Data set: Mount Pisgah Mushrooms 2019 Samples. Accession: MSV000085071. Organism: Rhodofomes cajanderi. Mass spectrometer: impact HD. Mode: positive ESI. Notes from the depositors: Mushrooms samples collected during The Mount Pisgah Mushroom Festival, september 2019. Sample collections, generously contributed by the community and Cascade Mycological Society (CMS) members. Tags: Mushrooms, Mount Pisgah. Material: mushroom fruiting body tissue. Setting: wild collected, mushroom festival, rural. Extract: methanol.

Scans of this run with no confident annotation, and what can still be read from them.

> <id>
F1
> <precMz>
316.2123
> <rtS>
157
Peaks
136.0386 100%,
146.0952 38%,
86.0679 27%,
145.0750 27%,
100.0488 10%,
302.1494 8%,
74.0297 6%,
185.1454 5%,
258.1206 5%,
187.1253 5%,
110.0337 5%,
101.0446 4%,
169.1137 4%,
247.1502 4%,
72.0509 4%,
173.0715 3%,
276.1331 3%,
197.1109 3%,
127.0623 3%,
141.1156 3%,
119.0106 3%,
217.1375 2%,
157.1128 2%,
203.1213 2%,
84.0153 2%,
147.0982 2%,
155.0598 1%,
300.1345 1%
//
Ion formula probably C16H30NO5+. A better scan would help confirm this.

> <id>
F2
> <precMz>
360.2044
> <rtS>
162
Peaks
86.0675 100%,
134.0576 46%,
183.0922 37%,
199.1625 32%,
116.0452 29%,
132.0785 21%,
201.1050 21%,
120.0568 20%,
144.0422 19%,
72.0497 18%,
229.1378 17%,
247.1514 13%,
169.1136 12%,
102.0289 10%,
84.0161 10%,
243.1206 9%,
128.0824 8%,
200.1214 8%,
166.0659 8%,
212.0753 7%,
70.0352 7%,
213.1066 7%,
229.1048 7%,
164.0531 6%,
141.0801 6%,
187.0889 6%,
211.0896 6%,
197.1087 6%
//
Assigned ions: 183.0922 C12H11N2+, 116.0452 C3H6N3O2+. Ion formula probably C18H26N5O3+.

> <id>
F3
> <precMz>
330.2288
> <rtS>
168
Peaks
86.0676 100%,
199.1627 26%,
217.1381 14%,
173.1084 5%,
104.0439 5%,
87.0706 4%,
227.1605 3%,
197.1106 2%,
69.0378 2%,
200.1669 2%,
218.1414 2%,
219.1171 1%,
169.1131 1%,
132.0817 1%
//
Ion formula probably C17H32NO5+. A better scan would help confirm this. Much of the strong signal is not assigned to this ion.

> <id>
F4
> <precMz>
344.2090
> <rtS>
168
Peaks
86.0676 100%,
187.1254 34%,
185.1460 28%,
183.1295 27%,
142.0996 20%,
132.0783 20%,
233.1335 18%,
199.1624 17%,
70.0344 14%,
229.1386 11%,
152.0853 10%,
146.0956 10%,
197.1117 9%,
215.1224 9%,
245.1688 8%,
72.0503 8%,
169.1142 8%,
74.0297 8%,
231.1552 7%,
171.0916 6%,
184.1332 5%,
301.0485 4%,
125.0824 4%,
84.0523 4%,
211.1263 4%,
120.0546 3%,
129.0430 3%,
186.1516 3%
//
By mass alone: 171.0916 C11H11N2+, 146.0956 C10H12N+.

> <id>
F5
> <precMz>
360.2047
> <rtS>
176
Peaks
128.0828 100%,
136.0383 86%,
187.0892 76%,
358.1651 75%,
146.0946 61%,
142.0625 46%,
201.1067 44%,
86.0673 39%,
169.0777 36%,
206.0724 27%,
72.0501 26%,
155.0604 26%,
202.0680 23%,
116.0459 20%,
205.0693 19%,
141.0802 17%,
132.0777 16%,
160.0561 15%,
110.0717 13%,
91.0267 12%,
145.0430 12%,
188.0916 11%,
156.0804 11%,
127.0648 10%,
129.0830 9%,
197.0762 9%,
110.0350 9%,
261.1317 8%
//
By mass alone: 156.0804 C11H10N+.

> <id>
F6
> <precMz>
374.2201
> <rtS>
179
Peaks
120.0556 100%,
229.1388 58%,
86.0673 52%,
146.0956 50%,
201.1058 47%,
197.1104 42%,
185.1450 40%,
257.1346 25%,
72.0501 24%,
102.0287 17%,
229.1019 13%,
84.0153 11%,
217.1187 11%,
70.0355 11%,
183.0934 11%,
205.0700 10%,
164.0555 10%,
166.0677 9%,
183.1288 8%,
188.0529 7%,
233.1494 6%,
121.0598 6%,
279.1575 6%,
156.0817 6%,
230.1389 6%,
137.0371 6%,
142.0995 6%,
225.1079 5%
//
By mass alone: 156.0817 C11H10N+, 146.0956 C10H12N+, 120.0556 C6H6N3+.

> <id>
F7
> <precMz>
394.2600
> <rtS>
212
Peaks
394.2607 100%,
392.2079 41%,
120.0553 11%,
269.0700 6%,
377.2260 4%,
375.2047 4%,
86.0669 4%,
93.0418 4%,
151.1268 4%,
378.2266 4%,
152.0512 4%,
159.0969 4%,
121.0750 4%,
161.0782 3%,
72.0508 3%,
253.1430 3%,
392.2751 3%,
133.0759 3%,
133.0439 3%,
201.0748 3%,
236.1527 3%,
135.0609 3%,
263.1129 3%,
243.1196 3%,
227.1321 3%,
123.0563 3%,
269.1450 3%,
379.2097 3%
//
By mass alone: 133.0759 C8H9N2+, 120.0553 C6H6N3+.

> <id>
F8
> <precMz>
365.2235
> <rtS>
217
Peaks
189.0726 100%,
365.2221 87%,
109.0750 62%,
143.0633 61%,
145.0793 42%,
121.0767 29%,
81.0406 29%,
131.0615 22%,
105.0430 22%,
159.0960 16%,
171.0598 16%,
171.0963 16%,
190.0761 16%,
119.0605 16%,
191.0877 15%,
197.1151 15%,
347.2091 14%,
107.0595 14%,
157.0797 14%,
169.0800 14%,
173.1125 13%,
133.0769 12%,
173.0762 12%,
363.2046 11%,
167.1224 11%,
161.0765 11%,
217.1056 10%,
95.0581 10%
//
By mass alone: 119.0605 C7H7N2+, 107.0595 C6H7N2+.

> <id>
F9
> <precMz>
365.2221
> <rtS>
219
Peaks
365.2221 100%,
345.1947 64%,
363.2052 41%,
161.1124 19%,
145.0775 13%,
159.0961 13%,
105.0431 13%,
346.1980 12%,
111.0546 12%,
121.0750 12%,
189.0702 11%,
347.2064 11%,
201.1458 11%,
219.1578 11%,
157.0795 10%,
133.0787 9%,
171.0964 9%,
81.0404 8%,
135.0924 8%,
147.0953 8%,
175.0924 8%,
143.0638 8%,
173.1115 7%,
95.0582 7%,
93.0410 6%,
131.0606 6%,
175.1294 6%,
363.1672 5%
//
By mass alone: 131.0606 C8H7N2+, 111.0546 C5H7N2O+.

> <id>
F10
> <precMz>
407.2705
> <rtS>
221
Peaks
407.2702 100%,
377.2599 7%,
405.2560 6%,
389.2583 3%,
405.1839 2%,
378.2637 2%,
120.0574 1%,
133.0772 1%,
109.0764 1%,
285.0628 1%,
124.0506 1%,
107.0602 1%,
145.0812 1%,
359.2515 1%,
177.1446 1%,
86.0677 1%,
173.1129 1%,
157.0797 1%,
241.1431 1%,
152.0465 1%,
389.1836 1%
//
Mass differences fit H2O to 389.2583, CH2O to 377.2599. By mass alone: 109.0764 C6H9N2+, 107.0602 C6H7N2+.

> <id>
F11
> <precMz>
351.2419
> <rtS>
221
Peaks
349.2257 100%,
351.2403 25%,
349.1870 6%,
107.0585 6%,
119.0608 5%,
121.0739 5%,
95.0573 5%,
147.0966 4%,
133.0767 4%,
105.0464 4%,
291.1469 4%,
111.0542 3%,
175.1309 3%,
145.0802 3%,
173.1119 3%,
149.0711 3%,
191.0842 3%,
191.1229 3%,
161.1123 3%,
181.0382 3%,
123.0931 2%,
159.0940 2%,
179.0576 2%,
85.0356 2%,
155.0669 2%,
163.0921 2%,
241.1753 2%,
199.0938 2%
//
By mass alone: 119.0608 C7H7N2+. Formula candidates: C23H31N2O+ (score 0.08, explains 35%).

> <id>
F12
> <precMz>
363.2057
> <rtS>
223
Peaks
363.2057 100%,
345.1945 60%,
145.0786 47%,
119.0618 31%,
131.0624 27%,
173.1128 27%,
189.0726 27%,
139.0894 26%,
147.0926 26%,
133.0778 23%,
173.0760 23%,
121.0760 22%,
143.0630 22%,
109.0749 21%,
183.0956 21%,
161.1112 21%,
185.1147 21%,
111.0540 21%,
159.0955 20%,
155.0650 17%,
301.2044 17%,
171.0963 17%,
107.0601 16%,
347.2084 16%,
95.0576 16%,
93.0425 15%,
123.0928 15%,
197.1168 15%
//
Mass differences fit H2O to 345.1945. By mass alone: 121.0760 C7H9N2+, 107.0601 C6H7N2+.

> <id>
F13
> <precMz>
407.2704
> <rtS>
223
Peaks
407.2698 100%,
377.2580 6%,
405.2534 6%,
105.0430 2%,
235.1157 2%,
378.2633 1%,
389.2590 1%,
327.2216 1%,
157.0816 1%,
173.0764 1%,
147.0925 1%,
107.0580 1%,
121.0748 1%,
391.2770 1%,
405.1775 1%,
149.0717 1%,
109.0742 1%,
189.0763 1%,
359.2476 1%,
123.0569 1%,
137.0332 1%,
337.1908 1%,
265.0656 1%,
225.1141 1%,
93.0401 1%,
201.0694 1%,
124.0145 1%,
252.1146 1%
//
Mass differences fit H2O to 389.2590, CH2O to 377.2580.

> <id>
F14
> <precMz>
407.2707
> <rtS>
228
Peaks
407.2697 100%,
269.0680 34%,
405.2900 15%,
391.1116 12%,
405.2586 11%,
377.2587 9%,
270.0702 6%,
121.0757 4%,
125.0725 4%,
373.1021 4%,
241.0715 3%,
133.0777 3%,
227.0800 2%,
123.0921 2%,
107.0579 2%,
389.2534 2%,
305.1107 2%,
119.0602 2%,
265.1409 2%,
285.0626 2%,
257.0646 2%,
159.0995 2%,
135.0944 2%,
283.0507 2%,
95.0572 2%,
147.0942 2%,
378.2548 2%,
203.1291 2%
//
Mass differences fit CH2O to 377.2587. By mass alone: 123.0921 C7H11N2+, 121.0757 C7H9N2+, 119.0602 C7H7N2+.

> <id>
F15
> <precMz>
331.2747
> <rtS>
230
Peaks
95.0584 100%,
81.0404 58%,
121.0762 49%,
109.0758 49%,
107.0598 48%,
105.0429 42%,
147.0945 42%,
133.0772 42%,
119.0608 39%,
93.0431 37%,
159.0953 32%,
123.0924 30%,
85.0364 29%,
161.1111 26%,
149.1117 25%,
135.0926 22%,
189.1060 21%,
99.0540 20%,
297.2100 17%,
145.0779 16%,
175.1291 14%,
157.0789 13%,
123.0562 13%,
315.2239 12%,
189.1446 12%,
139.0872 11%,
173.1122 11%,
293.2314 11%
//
By mass alone: 121.0762 C7H9N2+, 109.0758 C6H9N2+, 107.0598 C6H7N2+.

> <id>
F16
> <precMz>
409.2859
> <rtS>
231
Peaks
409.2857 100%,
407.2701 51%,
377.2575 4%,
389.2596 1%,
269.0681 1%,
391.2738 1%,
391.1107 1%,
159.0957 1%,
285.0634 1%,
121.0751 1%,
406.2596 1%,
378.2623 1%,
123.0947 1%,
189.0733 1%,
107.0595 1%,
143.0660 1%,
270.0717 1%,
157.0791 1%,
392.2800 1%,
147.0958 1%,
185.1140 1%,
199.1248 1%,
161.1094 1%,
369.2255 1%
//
Ion C26H37N2O2+, likely [M+H]+ of C26H36N2O2; structure open.

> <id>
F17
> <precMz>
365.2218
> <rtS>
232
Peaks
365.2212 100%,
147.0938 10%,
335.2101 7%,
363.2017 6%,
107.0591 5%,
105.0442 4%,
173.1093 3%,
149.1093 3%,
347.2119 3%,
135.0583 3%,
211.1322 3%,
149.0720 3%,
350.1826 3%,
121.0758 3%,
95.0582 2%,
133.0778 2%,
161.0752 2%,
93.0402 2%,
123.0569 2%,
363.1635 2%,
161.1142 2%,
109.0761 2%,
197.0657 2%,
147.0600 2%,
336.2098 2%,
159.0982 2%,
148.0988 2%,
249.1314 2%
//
Mass differences fit H2O to 347.2119, CH2O to 335.2101. By mass alone: 121.0758 C7H9N2+, 109.0761 C6H9N2+, 105.0442 C6H5N2+.

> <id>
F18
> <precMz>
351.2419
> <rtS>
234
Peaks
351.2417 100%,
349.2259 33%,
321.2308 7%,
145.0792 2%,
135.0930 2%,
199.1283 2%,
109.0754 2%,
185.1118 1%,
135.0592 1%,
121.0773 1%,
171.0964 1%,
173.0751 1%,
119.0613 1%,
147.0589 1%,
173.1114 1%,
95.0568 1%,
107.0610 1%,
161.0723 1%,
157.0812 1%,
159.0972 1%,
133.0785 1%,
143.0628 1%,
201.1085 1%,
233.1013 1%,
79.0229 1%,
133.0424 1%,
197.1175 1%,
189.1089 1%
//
Mass differences fit CH2O to 321.2308. Formula candidates: C23H31N2O+ (score 0.10, explains 40%).

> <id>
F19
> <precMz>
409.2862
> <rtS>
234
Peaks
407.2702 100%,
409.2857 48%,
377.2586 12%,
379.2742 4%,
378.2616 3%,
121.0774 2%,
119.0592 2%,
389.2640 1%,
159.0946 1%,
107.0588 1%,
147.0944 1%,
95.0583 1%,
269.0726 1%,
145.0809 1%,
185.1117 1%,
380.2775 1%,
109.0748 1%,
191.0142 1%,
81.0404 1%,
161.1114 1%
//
Mass differences fit CH4O to 377.2586. Fragment formulas: 379.2742 C25H35N2O+, 377.2586 C25H33N2O+. Ion C26H37N2O2+, likely [M+H]+ of C26H36N2O2; structure open.
